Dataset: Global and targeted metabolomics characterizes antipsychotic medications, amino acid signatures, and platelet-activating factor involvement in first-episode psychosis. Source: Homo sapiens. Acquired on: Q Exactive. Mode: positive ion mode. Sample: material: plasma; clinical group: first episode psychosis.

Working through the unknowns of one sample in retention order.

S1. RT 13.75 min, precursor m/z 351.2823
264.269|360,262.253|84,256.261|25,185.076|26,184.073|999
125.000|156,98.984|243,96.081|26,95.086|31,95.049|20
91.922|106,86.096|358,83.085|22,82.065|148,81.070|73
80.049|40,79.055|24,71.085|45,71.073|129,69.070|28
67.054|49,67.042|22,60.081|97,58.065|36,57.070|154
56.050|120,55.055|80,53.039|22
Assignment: Fragments with one fitting formula: 86.096 C5H12N+, 82.065 C5H8N+, 81.070 C6H9+, 60.081 C3H10N+, 57.070 C4H9+, 56.050 C3H6N+, 55.055 C4H7+.

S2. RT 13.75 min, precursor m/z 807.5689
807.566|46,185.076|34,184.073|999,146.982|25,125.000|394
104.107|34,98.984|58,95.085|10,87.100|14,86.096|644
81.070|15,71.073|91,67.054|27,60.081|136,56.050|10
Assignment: Probably PC 38:6, C46H80NO8P, as [M+H]+. What was isolated is the M+1 isotope of that ion. (p = 0.72)

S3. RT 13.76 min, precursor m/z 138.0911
138.091|362 = precursor,121.065|61 = C8H9O+,121.028|24,116.972|124,115.964|25
111.063|27,111.044|55,110.060|715 = C6H8NO+,109.052|930 = C6H7NO+•,108.044|24
95.085|26,93.070|74 = C7H9+,92.049|135 = C6H6N+,90.948|29,81.057|63
80.049|310 = C5H6N+,66.042|29,65.039|508 = C5H5+,62.015|76,61.008|24
57.935|336,56.965|999,55.935|63,55.055|79 = C4H7+,53.039|33
53.003|146 = C3HO+,52.018|29,51.940|27
Assignment: Composition C8H12NO+; not identified further. (p = 0.98)

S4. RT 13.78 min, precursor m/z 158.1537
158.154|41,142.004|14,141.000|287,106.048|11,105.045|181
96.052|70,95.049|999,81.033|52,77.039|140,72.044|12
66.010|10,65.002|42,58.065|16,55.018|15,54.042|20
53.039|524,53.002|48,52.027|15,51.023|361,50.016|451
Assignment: No annotation.

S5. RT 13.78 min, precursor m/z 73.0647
73.065|91 = precursor,57.360|39,56.050|43,55.055|999 = C4H7+,53.003|61
Assignment: Likely formula C4H8O ([M+H]+, ion C4H9O+). (p = 0.97).
Ranked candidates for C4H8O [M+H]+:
- Butanone, CCC(C)=O, p=0.23
- 2-methylpropanal, CC(C)C=O, p=0.13
- Tetrahydrofuran, C1CCOC1, p=0.07
- 3-Buten-1-ol, C=CCCO, p=0.06
- Cyclobutanol, OC1CCC1, p=0.03
- not listed, p=0.48

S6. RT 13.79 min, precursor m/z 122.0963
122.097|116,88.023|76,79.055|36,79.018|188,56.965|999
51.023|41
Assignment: Composition C8H12N+; not identified further. A better scan would help confirm this. Some main peaks are unassigned, so the spectrum may be mixed.

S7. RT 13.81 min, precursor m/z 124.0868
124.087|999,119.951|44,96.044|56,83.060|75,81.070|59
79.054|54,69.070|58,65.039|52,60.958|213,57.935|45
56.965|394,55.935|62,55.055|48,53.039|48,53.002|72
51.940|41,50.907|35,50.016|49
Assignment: Composition C6H10N3+; not identified further. A better scan would help confirm this.

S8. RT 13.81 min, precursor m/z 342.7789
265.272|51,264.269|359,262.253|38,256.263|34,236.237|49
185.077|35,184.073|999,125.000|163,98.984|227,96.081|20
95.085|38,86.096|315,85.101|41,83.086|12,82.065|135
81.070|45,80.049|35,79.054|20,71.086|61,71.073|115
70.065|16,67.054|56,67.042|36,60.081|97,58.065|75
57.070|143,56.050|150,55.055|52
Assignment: Fragments with one fitting formula: 86.096 C5H12N+, 82.065 C5H8N+, 71.086 C5H11+, 67.054 C5H7+, 60.081 C3H10N+, 58.065 C3H8N+, 57.070 C4H9+, 56.050 C3H6N+, 55.055 C4H7+.

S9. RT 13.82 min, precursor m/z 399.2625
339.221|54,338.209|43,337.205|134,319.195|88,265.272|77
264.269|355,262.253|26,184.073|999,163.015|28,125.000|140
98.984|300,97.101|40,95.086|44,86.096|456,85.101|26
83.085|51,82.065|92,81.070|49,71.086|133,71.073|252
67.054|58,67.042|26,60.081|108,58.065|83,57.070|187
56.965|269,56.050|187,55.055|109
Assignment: Fragments with one fitting formula: 86.096 C5H12N+, 83.085 C6H11+, 82.065 C5H8N+, 71.086 C5H11+, 67.054 C5H7+, 60.081 C3H10N+, 58.065 C3H8N+, 57.070 C4H9+, 56.050 C3H6N+, 55.055 C4H7+.

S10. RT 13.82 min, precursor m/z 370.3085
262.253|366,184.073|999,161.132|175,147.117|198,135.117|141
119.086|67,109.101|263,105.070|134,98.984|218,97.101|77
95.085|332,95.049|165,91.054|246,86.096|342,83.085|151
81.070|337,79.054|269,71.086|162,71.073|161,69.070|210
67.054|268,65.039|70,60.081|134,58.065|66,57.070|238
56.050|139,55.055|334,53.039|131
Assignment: Fragments with one fitting formula: 161.132 C12H17+, 147.117 C11H15+, 135.117 C10H15+, 119.086 C9H11+, 109.101 C8H13+, 105.070 C8H9+, 97.101 C7H13+, 95.085 C7H11+, 95.049 C6H7O+, 91.054 C7H7+, 86.096 C5H12N+, 83.085 C6H11+, 81.070 C6H9+, 79.054 C6H7+, 71.086 C5H11+, 69.070 C5H9+, 67.054 C5H7+, 65.039 C5H5+, 60.081 C3H10N+, 58.065 C3H8N+, 57.070 C4H9+, 56.050 C3H6N+, 55.055 C4H7+, 53.039 C4H5+.

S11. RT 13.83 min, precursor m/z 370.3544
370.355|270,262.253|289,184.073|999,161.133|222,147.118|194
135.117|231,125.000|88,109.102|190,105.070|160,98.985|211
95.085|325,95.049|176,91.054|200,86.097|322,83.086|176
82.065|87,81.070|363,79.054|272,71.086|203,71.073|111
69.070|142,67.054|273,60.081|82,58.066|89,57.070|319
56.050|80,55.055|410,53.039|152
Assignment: Fragments with one fitting formula: 161.133 C12H17+, 135.117 C10H15+, 109.102 C8H13+, 105.070 C8H9+, 95.085 C7H11+, 95.049 C6H7O+, 91.054 C7H7+, 86.097 C5H12N+, 83.086 C6H11+, 82.065 C5H8N+, 81.070 C6H9+, 79.054 C6H7+, 71.086 C5H11+, 69.070 C5H9+, 67.054 C5H7+, 60.081 C3H10N+, 58.066 C3H8N+, 57.070 C4H9+, 56.050 C3H6N+, 55.055 C4H7+, 53.039 C4H5+.

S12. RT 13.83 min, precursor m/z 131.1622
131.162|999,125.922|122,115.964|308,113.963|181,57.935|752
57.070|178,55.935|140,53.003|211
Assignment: Likely inorganic or metal-containing ion. A better scan would help confirm this. (p = 0.78)

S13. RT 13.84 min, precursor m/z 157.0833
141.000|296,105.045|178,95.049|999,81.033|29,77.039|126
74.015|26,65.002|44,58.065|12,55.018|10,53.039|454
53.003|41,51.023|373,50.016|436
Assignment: Candidate ion formulas, none certain: C6H14NaO3+ (score 0.13, explains 79%).

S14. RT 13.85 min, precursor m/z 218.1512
218.151|377 = precursor,161.027|88,160.022|85,143.999|132,142.997|105
141.001|312,116.040|48,105.045|101,96.053|307,95.049|999 = C6H7O+
91.924|109,77.038|99 = C6H5+,57.070|64 = C4H9+,56.070|49,54.042|90
53.039|754 = C4H5+,52.027|122,51.023|859 = C4H3+,50.016|525 = C4H2+•
Assignment: Likely formula C12H21NO ([M+Na]+, ion C12H21NNaO+). Another ion of the same compound would help confirm this. (p = 0.70)

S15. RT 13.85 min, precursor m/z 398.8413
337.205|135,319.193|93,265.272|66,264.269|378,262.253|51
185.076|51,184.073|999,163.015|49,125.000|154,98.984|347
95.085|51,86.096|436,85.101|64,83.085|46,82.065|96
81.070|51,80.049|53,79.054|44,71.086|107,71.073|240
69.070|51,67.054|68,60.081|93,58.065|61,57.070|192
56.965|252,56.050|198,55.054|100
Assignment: Fragments with one fitting formula: 95.085 C7H11+, 86.096 C5H12N+, 85.101 C6H13+, 82.065 C5H8N+, 81.070 C6H9+, 80.049 C5H6N+, 71.086 C5H11+, 69.070 C5H9+, 67.054 C5H7+, 60.081 C3H10N+, 58.065 C3H8N+, 57.070 C4H9+, 56.050 C3H6N+, 55.054 C4H7+.
